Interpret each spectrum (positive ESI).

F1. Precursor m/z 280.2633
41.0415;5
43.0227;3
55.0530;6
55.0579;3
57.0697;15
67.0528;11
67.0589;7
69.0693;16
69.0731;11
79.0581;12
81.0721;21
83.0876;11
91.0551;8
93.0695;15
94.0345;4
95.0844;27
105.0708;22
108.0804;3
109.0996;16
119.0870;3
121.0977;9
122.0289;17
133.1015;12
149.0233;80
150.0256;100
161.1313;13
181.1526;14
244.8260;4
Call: Tentative composition C18H34NO+. A better scan would help confirm this. Some main peaks are unassigned, so the spectrum may be mixed. tR 10.0 min.

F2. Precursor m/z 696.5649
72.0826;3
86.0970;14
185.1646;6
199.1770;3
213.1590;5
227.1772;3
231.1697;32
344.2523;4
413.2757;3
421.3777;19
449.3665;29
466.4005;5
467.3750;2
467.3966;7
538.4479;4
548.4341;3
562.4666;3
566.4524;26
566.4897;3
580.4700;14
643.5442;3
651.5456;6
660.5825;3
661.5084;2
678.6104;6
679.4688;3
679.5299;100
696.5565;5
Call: Ion C38H74N5O6+, likely [M+NH4]+ of C38H70N4O6; structure open. tR 9.8 min.
Peak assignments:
  696.5565: C38H74N5O6+ precursor
  651.5456: C37H71N4O5+ (loss of CH3NO)
  580.4700: C33H62N3O5+
  467.3966: C26H51N4O3+
  344.2523: C17H34N3O4+
  231.1697: C11H23N2O3+
  213.1590: C11H21N2O2+
  185.1646: C10H21N2O+
  86.0970: C5H12N+

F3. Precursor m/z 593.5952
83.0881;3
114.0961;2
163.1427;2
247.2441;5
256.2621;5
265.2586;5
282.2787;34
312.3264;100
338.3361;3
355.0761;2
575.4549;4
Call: Tentative formulas, best first: C38H77N2O2+ 0.38. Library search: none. tR 9.8 min.

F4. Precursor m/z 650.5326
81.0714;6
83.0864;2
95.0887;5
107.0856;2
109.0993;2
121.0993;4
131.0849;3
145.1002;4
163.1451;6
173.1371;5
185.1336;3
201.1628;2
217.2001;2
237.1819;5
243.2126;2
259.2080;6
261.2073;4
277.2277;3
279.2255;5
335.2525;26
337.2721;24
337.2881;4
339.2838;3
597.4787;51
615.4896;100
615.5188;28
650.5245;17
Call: Tentative composition C39H72NO6+. tR 9.9 min.

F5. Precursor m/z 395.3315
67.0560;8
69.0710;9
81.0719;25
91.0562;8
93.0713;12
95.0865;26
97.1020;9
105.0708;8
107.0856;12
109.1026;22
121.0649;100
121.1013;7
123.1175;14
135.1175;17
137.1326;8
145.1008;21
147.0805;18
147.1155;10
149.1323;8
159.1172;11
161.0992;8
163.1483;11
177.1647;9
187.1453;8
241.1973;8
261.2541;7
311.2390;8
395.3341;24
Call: Ion C28H43O+, likely [M+H]+ of C28H42O; structure open. tR 9.8 min.
Candidates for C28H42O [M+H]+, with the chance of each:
  0.18 24-methylenecholesta-1,4-dien-3-one, C=C(CCC(C)C1CCC2C3CCC4=CC(=O)C=CC4(C)C3CCC12C)C(C)C
  0.82 something else
Peak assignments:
  395.3341: C28H43O+ precursor
  311.2390: C22H31O+ (loss of C6H12)
  241.1973: C18H25+
  177.1647: C13H21+
  163.1483: C12H19+
  159.1172: C12H15+
  149.1323: C11H17+
  147.1155: C11H15+
  147.0805: C10H11O+
  145.1008: C11H13+
  137.1326: C10H17+
  135.1175: C10H15+
  123.1175: C9H15+
  121.1013: C9H13+
  121.0649: C8H9O+
  109.1026: C8H13+
  107.0856: C8H11+
  105.0708: C8H9+
  97.1020: C7H13+
  95.0865: C7H11+
  93.0713: C7H9+
  69.0710: C5H9+

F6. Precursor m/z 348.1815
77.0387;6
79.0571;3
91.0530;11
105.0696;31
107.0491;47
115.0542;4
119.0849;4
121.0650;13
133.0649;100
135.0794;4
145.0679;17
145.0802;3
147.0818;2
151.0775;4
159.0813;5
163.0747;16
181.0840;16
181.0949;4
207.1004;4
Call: Ion C19H26NO5+, likely [M+NH4]+ of C19H22O5; structure open. tR 9.9 min.
Candidates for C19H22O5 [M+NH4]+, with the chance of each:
  0.18 OCC(O)COc1ccc(Cc2ccc(OCC3CO3)cc2)cc1
  0.06 OCC(O)COc1ccccc1Cc1ccccc1OCC1CO1
  0.05 OCC(O)COc1ccccc1Cc1ccc(OCC2CO2)cc1
  0.71 something else
Peak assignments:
  163.0747: C10H11O2+
  159.0813: C11H11O+
  135.0794: C9H11O+
  133.0649: C9H9O+
  121.0650: C8H9O+
  107.0491: C7H7O+
  105.0696: C8H9+
  91.0530: C7H7+
  77.0387: C6H5+

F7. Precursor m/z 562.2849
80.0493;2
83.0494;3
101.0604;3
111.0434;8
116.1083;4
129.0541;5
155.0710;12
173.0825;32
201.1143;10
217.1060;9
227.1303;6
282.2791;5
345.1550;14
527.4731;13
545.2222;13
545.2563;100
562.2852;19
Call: Tentative composition C26H44NO12+. tR 9.9 min.
Peak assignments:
  562.2852: C26H44NO12+ precursor
  545.2563: C26H41O12+ (loss of NH3)
  345.1550: C16H25O8+
  282.2791: C18H36NO+
  217.1060: C10H17O5+
  173.0825: C8H13O4+
  155.0710: C8H11O3+
  129.0541: C6H9O3+
  111.0434: C6H7O2+

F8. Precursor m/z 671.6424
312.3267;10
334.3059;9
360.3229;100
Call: Tentative composition C42H84N2NaO2+. tR 9.8 min.
Candidates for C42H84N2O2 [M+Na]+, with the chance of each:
  0.46 N-[1-(icosanoylamino)ethyl]icosanamide, CCCCCCCCCCCCCCCCCCCC(=O)NC(C)NC(=O)CCCCCCCCCCCCCCCCCCC
  0.54 something else
Peak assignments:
  360.3229: C22H43NNaO+
  334.3059: C20H41NNaO+
  312.3267: C20H42NO+

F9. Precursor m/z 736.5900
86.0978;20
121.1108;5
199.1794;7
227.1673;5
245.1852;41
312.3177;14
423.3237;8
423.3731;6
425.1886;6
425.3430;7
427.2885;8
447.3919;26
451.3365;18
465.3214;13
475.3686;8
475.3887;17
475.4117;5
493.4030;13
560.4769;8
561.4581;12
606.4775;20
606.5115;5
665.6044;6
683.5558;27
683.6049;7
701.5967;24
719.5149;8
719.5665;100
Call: Neutral losses: NH3 to 719.5665. By mass alone: 86.0978 C5H12N+. Commonly read as 86.0978 (leucine or isoleucine immonium), though other structures fit. No confident formula. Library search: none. tR 9.8 min.

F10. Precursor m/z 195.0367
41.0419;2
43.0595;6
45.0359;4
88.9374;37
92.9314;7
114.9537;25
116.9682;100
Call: Likely inorganic or metal-containing ion. tR 9.9 min.

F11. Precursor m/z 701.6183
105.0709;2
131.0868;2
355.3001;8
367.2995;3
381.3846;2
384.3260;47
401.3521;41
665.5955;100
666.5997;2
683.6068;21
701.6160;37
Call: [M+H]+ of C44H80N2O4; a weak lead is CCCCCCC(O)CCCCCCCCCCC(=O)NCc1cccc(CNC(=O)CCCCCCCCCCC(O)CCCCCC)c1 or something close to it. tR 9.9 min.
Candidates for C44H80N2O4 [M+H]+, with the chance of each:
  0.55 CCCCCCC(O)CCCCCCCCCCC(=O)NCc1cccc(CNC(=O)CCCCCCCCCCC(O)CCCCCC)c1
  0.05 CCCCCCC(O)CCCCCCCCCCC(=O)NCc1ccc(CNC(=O)CCCCCCCCCCC(O)CCCCCC)cc1
  0.40 something else
Peak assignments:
  701.6160: C44H81N2O4+ precursor
  683.6068: C44H79N2O3+ (loss of H2O)
  665.5955: C44H77N2O2+ (loss of 2 H2O)
  401.3521: C26H45N2O+
  384.3260: C26H42NO+
  355.3001: C25H39O+

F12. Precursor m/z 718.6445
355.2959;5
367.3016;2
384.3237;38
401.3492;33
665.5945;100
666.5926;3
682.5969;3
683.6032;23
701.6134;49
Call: Ion C44H84N3O4+, likely [M+NH4]+ of C44H80N2O4; structure open. tR 9.9 min.
Candidates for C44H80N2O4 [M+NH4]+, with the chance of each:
  0.30 CCCCCCC(O)CCCCCCCCCCC(=O)NCc1cccc(CNC(=O)CCCCCCCCCCC(O)CCCCCC)c1
  0.08 CCCCCCC(O)CCCCCCCCCCC(=O)NCc1ccc(CNC(=O)CCCCCCCCCCC(O)CCCCCC)cc1
  0.62 something else
Peak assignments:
  701.6134: C44H81N2O4+ (loss of NH3)
  683.6032: C44H79N2O3+ (loss of H2O + NH3)
  665.5945: C44H77N2O2+ (loss of 2 H2O + NH3)
  355.2959: C20H39N2O3+

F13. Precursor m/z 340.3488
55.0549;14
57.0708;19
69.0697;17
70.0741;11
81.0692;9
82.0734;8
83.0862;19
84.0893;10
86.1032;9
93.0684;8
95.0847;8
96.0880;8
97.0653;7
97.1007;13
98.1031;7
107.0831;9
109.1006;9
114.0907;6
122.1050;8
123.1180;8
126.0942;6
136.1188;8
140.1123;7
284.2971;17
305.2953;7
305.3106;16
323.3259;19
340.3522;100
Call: Composition C22H44NO+; not identified further. The selected precursor is its M+2 isotope peak. tR 9.8 min.

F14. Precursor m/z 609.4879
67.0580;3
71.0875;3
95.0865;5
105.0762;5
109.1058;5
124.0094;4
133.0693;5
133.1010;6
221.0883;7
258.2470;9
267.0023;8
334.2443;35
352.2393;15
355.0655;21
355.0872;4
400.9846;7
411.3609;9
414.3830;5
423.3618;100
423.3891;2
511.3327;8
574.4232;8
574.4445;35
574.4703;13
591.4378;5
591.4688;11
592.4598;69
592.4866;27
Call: Composition C32H69N2O6S+; not identified further. A better scan would help confirm this. tR 9.9 min.

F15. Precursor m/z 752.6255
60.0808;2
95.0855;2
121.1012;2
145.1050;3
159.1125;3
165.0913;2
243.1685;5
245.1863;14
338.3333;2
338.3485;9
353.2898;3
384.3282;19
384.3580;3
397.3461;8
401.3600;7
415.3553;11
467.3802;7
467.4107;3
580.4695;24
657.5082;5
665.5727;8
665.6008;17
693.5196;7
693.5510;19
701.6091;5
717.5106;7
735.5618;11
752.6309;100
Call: Neutral losses: C3H9N to 693.5510. By mass alone: 121.1012 C9H13+, 95.0855 C7H11+, 60.0808 C3H10N+. No confident formula. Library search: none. tR 9.9 min.

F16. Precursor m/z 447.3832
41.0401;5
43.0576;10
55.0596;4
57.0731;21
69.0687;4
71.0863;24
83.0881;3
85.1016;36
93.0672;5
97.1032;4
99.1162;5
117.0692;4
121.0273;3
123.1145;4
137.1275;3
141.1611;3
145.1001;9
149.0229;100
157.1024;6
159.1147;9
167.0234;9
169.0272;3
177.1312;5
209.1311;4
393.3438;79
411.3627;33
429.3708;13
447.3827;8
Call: Ion C29H51O3+, likely [M+H]+ of C29H50O3; structure open. tR 9.9 min.

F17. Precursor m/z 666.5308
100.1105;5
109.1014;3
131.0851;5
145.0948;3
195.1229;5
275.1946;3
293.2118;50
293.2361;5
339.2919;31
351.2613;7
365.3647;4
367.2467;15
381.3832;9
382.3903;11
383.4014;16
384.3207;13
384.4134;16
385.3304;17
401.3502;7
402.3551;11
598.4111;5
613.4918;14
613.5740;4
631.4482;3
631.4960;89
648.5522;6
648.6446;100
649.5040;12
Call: Composition C39H72NO7+; not identified further. tR 9.9 min.
Peak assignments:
  649.5040: C39H69O7+ (loss of NH3)
  631.4960: C39H67O6+ (loss of H2O + NH3)
  402.3551: C23H48NO4+
  385.3304: C23H45O4+
  367.2467: C21H35O5+
  293.2118: C18H29O3+
  195.1229: C8H19O5+
  131.0851: C10H11+

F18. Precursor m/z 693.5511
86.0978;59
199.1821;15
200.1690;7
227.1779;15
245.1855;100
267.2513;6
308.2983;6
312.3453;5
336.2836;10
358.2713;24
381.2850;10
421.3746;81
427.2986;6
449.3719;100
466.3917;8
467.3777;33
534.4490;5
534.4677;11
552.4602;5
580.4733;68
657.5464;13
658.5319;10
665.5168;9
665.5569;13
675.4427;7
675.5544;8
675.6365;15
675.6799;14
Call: Neutral losses: CO to 665.5569. By mass alone: 86.0978 C5H12N+. Commonly read as 86.0978 (leucine or isoleucine immonium), though other structures fit. No confident formula. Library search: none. tR 9.8 min.

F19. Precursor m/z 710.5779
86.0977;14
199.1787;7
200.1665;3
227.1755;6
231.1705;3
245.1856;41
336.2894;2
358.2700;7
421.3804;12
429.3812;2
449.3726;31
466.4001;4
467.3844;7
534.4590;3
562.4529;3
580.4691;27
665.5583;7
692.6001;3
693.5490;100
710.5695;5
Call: Tentative composition C39H76N5O6+. tR 9.8 min.
Peak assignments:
  693.5490: C39H73N4O6+ (loss of NH3)
  665.5583: C38H73N4O5+ (loss of CH3NO)
  421.3804: C26H49N2O2+
  358.2700: C18H36N3O4+
  245.1856: C12H25N2O3+
  227.1755: C12H23N2O2+
  86.0977: C5H12N+

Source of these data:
Source given for the study: unidentified soil organisms
Acquired on: TripleTOF 5600
This injection: material: soil; method: positive mode, TripleTOF 5600
Project: Nitrogen deposition soil samples
